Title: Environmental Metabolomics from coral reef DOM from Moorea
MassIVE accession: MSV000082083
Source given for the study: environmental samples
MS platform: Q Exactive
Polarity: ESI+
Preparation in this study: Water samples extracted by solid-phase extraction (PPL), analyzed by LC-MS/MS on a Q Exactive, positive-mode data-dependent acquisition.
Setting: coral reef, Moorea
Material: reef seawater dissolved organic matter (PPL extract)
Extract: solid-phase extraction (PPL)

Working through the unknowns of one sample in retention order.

{"SpectrumId": "S1", "SelectedIonMz": 333.3000, "RtSec": 668, "Z": "1+", "mzs": [85.1013,89.0598,107.0703,133.0860,151.0966,301.2162], "intensities": [164,999,61,183,326,57], "assignment": ["C6H13+","","C4H11O3+","","C6H15O4+",""]}
-> [M+H]+ of C19H40O4; a weak lead is 2-[2-(2-tridecoxyethoxy)ethoxy]ethanol, CCCCCCCCCCCCCOCCOCCOCCO or something close to it. Estimated probability 0.61.
Candidates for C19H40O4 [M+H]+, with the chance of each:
  0.61 2-[2-(2-tridecoxyethoxy)ethoxy]ethanol, CCCCCCCCCCCCCOCCOCCOCCO
  0.04 2-[2-[2-(11-methyldodecoxy)ethoxy]ethoxy]ethanol, CC(C)CCCCCCCCCCOCCOCCOCCO
  0.35 something else

{"SpectrumId": "S2", "SelectedIonMz": 466.3742, "RtSec": 669, "Z": "1+", "mzs": [81.0701,85.1016,87.0441,89.0599,95.0854,103.0754,107.0857,109.0650,111.1169,117.0548,133.0861,133.1016,161.0811,267.1420,466.3741], "intensities": [61,126,49,192,53,72,46,49,43,999,106,61,87,79,220], "assignment": ["C6H9+","C6H13+","C4H7O2+","","C7H11+","C5H11O2+","C8H11+","C7H9O+","C8H15+","C5H9O3+","","C10H13+","C7H13O4+","","C24H52NO7+ precursor"]}
-> [M+NH4]+ of C24H48O7; a weak lead is CCCCCCCCCCCCCOCCOCCOCCOCCOCC(=O)OC or something close to it. Estimated probability 0.59.
Candidates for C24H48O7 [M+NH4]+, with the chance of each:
  0.59 CCCCCCCCCCCCCOCCOCCOCCOCCOCC(=O)OC
  0.41 something else

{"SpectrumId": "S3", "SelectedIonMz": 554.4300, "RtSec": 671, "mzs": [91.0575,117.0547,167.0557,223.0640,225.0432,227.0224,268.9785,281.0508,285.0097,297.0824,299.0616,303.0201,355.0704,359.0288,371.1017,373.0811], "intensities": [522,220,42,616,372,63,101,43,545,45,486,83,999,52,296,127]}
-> Reads as siloxane background ion. Estimated probability 0.95.

{"SpectrumId": "S4", "SelectedIonMz": 598.4533, "RtSec": 671, "Z": "1+", "mzs": [85.1014,89.0599,117.0548,133.0861,161.0813,177.1128,399.2223,598.4540], "intensities": [67,281,999,151,93,55,58,79], "assignment": ["C6H13+","C4H9O2+","C5H9O3+","C6H13O3+","C7H13O4+","C8H17O4+","C17H35O10+","C30H64NO10+ precursor"]}
-> [M+NH4]+ of C30H60O10; a weak lead is CCCCCCCCCCCCCOCCOCCOCCOCCOCCOCCOCCOCC(=O)OC or something close to it. Estimated probability 0.62.
Candidates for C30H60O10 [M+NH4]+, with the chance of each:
  0.62 CCCCCCCCCCCCCOCCOCCOCCOCCOCCOCCOCCOCC(=O)OC
  0.38 something else

{"SpectrumId": "S5", "SelectedIonMz": 510.4012, "RtSec": 672, "Z": "1+", "mzs": [85.1015,89.0599,117.0548,133.0862,161.0813,311.1703,510.4012], "intensities": [120,137,999,77,85,74,41], "assignment": ["C6H13+","C4H9O2+","C5H9O3+","C6H13O3+","C7H13O4+","C13H27O8+","C26H56NO8+ precursor"]}
-> [M+NH4]+ of C26H52O8; a weak lead is CCCCCCCCCCCCCOCCOCCOCCOCCOCCOCC(=O)OC or something close to it. Likely class: Carboxylic acids and derivatives. Estimated probability 0.52.
Candidates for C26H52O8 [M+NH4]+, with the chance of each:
  0.52 CCCCCCCCCCCCCOCCOCCOCCOCCOCCOCC(=O)OC
  0.48 something else

{"SpectrumId": "S6", "SelectedIonMz": 496.4217, "RtSec": 673, "Z": "1+", "mzs": [81.0700,83.0857,85.1014,89.0599,97.1013,101.0599,105.0336,111.0446,111.1170,113.1327,115.0756,117.0547,117.0912,129.0547,133.0861,157.0865,163.0757,177.1122,283.1754,299.2222,447.3462], "intensities": [85,63,138,999,74,85,200,126,70,87,102,91,302,73,586,298,646,161,422,202,74], "assignment": ["C6H9+","C6H11+","C6H13+","","C7H13+","C5H9O2+","C7H5O+","C6H7O2+","C8H15+","C8H17+","C6H11O2+","C5H9O3+","C6H13O2+","C6H9O3+","","C8H13O3+","C10H11O2+","","C12H27O7+","",""]}
-> Best ion formula, uncertain: C26H58NO7+. Estimated probability 0.57.
Candidates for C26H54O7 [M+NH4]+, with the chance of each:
  0.38 3,6,9,12,15,18-Hexaoxadotriacontan-1-ol, CCCCCCCCCCCCCCOCCOCCOCCOCCOCCOCCO
  0.62 something else

{"SpectrumId": "S7", "SelectedIonMz": 464.3600, "RtSec": 678, "mzs": [85.1014,89.0599,99.0442,115.0391,133.0862,159.0655,233.1021], "intensities": [55,56,229,282,76,999,127], "assignment": ["C6H13+","","C5H7O2+","C5H7O3+","","C7H11O4+","C10H17O6+"]}
-> Ion C24H50NO7+, likely [M+NH4]+ of C24H46O7; structure open. Estimated probability 0.77.

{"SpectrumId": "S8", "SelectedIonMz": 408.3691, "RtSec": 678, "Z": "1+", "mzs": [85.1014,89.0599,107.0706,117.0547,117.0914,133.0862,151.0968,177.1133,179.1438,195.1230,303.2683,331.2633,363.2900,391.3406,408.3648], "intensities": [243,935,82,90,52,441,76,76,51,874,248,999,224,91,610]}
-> By mass alone: 151.0968 C6H15O4+, 133.0862 C6H13O3+, 117.0914 C6H13O2+, 117.0547 C5H9O3+, 107.0706 C4H11O3+, 89.0599 C4H9O2+, 85.1014 C6H13+.

{"SpectrumId": "S9", "SelectedIonMz": 466.3743, "RtSec": 681, "Z": "1+", "mzs": [85.1014,89.0599,117.0548,133.0861,161.0813,267.1440], "intensities": [61,179,999,127,82,152], "assignment": ["C6H13+","","C5H9O3+","","C7H13O4+","C11H23O7+"]}
-> [M+NH4]+ of C24H48O7; a weak lead is CCCCCCCCCCCCCOCCOCCOCCOCCOCC(=O)OC or something close to it. Estimated probability 0.62.
Candidates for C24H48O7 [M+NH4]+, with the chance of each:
  0.62 CCCCCCCCCCCCCOCCOCCOCCOCCOCC(=O)OC
  0.38 something else

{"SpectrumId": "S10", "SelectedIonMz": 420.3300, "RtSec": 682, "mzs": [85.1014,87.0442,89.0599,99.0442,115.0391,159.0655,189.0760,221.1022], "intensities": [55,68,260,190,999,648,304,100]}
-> By mass alone: 159.0655 C7H11O4+, 115.0391 C5H7O3+, 99.0442 C5H7O2+, 89.0599 C4H9O2+, 87.0442 C4H7O2+, 85.1014 C6H13+.

{"SpectrumId": "S11", "SelectedIonMz": 464.3586, "RtSec": 684, "Z": "1+", "mzs": [81.0700,85.1013,87.0442,89.0599,95.0854,99.0441,111.1171,115.0390,133.0860,159.0655,233.1018], "intensities": [82,50,54,104,52,319,45,361,76,999,152], "assignment": ["C6H9+","C6H13+","C4H7O2+","","C7H11+","C5H7O2+","C8H15+","C5H7O3+","","C7H11O4+","C10H17O6+"]}
-> Ion C24H50NO7+, likely [M+NH4]+ of C24H46O7; structure open. Estimated probability 0.75.

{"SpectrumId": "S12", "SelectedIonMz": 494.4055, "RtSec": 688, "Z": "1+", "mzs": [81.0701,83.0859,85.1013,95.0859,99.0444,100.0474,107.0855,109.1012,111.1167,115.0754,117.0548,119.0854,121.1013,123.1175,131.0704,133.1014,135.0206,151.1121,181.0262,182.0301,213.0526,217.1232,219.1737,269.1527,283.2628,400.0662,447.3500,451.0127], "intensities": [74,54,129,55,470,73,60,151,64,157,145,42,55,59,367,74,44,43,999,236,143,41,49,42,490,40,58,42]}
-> Ion formula C26H56NO7+; adduct and structure open.

{"SpectrumId": "S13", "SelectedIonMz": 508.3404, "RtSec": 688, "Z": "1+", "mzs": [81.0701,83.0493,95.0856,97.0649,109.1012,111.0442,115.0754,129.0547,143.0704,161.0810,245.2266,263.2370], "intensities": [53,55,49,53,46,457,323,204,607,999,92,108], "assignment": ["C6H9+","C5H7O+","C7H11+","C6H9O+","C8H13+","C6H7O2+","C6H11O2+","C6H9O3+","C7H11O3+","C7H13O4+","C18H29+","C18H31O+"]}
-> Best ion formula, uncertain: C27H51KNO5+. This ion alone may not settle the call. Estimated probability 0.61.

{"SpectrumId": "S14", "SelectedIonMz": 403.2846, "RtSec": 689, "Z": "1+", "mzs": [81.0701,83.0492,93.0704,95.0858,107.0855,109.1009,119.0859,121.1010,129.0180,145.1011,157.1011,159.1170,163.1131,171.1177,177.1289,205.1229,205.1605,261.1840,287.2007,343.2635,362.2581,371.2584,403.2831], "intensities": [90,81,53,109,42,54,75,49,56,76,51,52,52,69,50,61,59,50,89,202,58,999,956], "assignment": ["C6H9+","C5H7O+","C7H9+","C7H11+","C8H11+","C8H13+","C9H11+","C9H13+","C5H5O4+","C11H13+","C12H13+","C12H15+","","C13H15+","","C13H17O2+","","","C19H27O2+","C23H35O2+","","C24H35O3+","C25H39O4+ precursor"]}
-> Best ion formula, uncertain: C25H39O4+. Estimated probability 0.89.
Candidates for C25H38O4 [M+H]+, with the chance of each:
  0.37 5beta-Cholanic acid 3,7-dione methyl ester, COC(=O)CCC(C)C1CCC2C3C(=O)CC4CC(=O)CCC4(C)C3CCC12C
  0.13 COC(=O)CCC(C)C1CCC2C3CCC4CC(=O)CCC4(C)C3CC(=O)C12C
  0.06 COC(=O)CCC(C)C1CCC2C3CCC4CC(=O)C5OC5C4(C)C3CCC12C
  0.05 CC=C1C(=O)C2C(CCC3(C)C(C(C)C(=O)OC)CCC23)C2(C)CCC(O)CC12
  0.04 COC(=O)CCC(C)C1CCC2C3C(=O)CC4CCCCC4(C)C3CC(=O)C12C
  0.35 something else

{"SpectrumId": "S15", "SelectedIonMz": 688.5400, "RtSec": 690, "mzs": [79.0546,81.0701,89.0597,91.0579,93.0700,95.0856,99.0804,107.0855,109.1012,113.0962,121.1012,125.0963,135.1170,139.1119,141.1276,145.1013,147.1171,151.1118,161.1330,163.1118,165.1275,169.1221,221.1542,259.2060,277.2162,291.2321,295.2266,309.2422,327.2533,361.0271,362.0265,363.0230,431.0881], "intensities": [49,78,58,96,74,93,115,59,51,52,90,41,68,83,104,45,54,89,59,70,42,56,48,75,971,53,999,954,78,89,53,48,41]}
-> By mass alone: 169.1221 C10H17O2+, 163.1118 C11H15O+, 161.1330 C12H17+, 151.1118 C10H15O+, 147.1171 C11H15+, 141.1276 C9H17O+, 139.1119 C9H15O+, 135.1170 C10H15+, 121.1012 C9H13+, 113.0962 C7H13O+, 109.1012 C8H13+, 107.0855 C8H11+, 99.0804 C6H11O+, 95.0856 C7H11+, 93.0700 C7H9+, 89.0597 C4H9O2+, 81.0701 C6H9+.

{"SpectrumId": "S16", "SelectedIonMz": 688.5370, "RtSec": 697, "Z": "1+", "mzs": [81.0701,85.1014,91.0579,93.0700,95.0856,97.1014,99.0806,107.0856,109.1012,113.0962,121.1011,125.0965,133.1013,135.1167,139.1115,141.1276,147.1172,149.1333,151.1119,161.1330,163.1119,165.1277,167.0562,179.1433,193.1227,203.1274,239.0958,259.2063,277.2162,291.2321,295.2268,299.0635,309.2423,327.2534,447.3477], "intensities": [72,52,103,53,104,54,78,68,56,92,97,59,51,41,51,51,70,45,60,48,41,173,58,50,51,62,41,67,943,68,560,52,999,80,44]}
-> Candidate ion formulas, none certain: C38H74NO9+ 0.84. The first would be C38H73NO9 as [M+H]+. Under C38H74NO9+: main product ions: 327.2534 C19H35O4+, 309.2423 C19H33O3+, 295.2268 C18H31O3+, 291.2321 C19H31O2+, 277.2162 C18H29O2+, 259.2063 C18H27O+, 203.1274 C10H19O4+, 193.1227 C12H17O2+, 179.1433 C12H19O+, 167.0562 C5H11O6+, 165.1277 C11H17O+, 163.1119 C11H15O+, 161.1330 C12H17+, 151.1119 C10H15O+, 149.1333 C11H17+, 147.1172 C11H15+, 141.1276 C9H17O+, 139.1115 C9H15O+, 135.1167 C10H15+, 133.1013 C10H13+, 125.0965 C8H13O+, 121.1011 C9H13+, 113.0962 C7H13O+, 109.1012 C8H13+, 107.0856 C8H11+, 99.0806 C6H11O+, 97.1014 C7H13+, 95.0856 C7H11+, 93.0700 C7H9+, 85.1014 C6H13+, 81.0701 C6H9+.
